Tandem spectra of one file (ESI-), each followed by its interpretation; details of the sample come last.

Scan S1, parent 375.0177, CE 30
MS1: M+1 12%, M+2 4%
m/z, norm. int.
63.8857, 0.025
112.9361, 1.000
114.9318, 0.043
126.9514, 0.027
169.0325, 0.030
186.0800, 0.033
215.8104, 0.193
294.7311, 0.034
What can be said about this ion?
Likely inorganic or metal-containing ion. tR 588 s.

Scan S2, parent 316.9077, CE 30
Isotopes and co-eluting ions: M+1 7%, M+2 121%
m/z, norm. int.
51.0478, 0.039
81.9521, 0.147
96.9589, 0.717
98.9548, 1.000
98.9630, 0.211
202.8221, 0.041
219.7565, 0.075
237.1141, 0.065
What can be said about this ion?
Likely inorganic or metal-containing ion. tR 82 s.

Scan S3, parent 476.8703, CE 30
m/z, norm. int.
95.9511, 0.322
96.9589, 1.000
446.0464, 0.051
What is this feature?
Likely inorganic or metal-containing ion. The spectrum may be mixed. tR 317 s.

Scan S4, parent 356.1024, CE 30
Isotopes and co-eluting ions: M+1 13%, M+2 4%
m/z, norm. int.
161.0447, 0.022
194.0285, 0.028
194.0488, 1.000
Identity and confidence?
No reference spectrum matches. Ranked ion formulas (unconfirmed): C12H22NO9S- (85% of fragment height). Mass differences fit C6H10O5 to 194.0488. tR 384 s.

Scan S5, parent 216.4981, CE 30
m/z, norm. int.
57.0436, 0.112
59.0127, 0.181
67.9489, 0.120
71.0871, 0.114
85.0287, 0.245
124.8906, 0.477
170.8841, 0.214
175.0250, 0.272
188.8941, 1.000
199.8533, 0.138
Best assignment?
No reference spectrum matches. No confident formula. tR 163 s.

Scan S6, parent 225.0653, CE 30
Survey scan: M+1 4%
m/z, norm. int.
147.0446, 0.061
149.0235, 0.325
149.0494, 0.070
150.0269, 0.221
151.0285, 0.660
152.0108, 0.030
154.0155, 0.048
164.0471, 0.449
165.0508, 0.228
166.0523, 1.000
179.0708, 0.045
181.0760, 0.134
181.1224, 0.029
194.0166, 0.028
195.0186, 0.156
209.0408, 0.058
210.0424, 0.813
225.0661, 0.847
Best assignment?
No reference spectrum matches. Ranked ion formulas (unconfirmed): C13H9N2O2- (55% of fragment height). tR 357 s.

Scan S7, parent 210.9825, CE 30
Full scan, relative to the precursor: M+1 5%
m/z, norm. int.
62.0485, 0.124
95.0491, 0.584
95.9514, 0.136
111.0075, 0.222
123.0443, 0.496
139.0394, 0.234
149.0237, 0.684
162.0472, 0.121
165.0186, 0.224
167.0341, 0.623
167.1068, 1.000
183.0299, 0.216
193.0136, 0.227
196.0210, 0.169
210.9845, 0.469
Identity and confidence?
Composition C6H6ClO6-; not identified further. The selected precursor is its M+2 isotope peak. tR 78 s.

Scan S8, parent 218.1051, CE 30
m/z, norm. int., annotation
56.5166, 0.052, 
72.9919, 1.000, C2HO3-
76.4696, 0.046, 
100.0030, 0.468, C3H2NO3-
Identity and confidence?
Best ion formula, uncertain: C9H16NO5-. This scan alone may not settle the call. tR 377 s.

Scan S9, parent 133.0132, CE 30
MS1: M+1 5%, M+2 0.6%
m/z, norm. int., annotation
58.9405, 0.065, 
71.0126, 0.806, C3H3O2- (CH2O3 lost)
115.0025, 1.000, C4H3O4- (H2O lost)
129.1621, 0.074, 
133.0130, 0.306, C4H5O5- (precursor)
What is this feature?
Best ion formula, uncertain: C4H5O5-. tR 900 s.

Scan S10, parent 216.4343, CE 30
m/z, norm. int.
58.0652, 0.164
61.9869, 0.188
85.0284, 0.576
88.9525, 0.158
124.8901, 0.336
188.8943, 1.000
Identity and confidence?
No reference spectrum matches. No confident formula. tR 182 s.

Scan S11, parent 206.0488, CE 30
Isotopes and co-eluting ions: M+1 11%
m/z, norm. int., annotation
59.9773, 0.060, 
60.9740, 0.114, CHOS-
60.9916, 0.321, CHO3-
61.9871, 1.000, 
63.9611, 0.166, 
72.0566, 0.078, 
76.9688, 0.109, CHO2S-
77.9019, 0.067, 
79.9559, 0.292, 
142.0502, 0.163, C6H8NO3- (CH4OS lost)
191.1021, 0.101, 
206.0485, 0.805, C7H12NO4S- (precursor)
Best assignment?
Best ion formula, uncertain: C7H12NO4S-. tR 343 s.

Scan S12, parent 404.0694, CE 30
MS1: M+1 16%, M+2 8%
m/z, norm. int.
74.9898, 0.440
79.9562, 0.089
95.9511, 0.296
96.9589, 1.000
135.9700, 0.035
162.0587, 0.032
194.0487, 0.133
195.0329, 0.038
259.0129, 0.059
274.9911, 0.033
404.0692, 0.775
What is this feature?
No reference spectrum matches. Ranked ion formulas (unconfirmed): C12H22NO10S2- (96% of fragment height); C21H14N3O4S- (100% of fragment height). tR 392 s.

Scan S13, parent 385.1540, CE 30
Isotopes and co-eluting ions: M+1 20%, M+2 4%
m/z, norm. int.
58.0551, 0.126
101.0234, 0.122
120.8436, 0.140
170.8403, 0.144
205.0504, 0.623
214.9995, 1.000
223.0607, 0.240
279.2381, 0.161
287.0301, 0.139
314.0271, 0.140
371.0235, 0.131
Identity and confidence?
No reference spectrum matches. Ranked ion formulas (unconfirmed): C16H25N4O5S- (50% of fragment height). By mass alone: 101.0234 C4H5O3-. tR 329 s.

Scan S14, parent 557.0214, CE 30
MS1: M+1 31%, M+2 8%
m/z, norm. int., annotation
53.0066, 0.027, 
96.9589, 0.801, HO4S-
191.0647, 0.027, 
219.1446, 0.126, 
235.0548, 0.466, 
241.0020, 0.626, 
259.0131, 0.486, 
274.9897, 0.142, 
276.7930, 0.031, 
281.0229, 0.035, 
440.7598, 0.031, 
467.8812, 0.028, 
469.2995, 0.029, 
477.0645, 1.000, 
Identity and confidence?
Best ion formula, uncertain: C17H21N2O13S3-. tR 360 s.
Structure candidates for C17H22N2O13S3 [M-H]-, most likely first: COn1cc(CC(=NOS(=O)(=O)O)SC2OC(CO)C(O)C(OS(=O)(=O)O)C2O)c2ccccc21 (in silico) 0.15; something else 0.85

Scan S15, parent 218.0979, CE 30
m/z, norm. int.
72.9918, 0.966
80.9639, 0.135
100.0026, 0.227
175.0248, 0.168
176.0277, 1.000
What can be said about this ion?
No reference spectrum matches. No confident formula. tR 374 s.

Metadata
Species: Arabidopsis thaliana
Acquired on: Thermo Q Exactive HF hybrid Orbitrap
Sample: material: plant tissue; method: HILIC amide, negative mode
Study: Arabidopsis Nit1 knockout metabolomics
Repository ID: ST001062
